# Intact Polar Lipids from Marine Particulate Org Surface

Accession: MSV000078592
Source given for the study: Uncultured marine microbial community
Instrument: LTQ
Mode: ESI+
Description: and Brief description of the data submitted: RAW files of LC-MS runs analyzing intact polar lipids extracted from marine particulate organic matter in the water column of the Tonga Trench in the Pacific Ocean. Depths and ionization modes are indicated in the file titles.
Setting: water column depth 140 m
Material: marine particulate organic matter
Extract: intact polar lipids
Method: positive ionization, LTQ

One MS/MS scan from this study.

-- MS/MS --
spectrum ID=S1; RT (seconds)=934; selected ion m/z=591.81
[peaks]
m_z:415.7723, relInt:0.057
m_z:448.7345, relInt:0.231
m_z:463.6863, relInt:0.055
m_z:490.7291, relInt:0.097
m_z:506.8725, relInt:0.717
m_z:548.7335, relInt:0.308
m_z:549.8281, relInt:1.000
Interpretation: Reads as inorganic or metal-containing ion. Estimated probability 0.65.
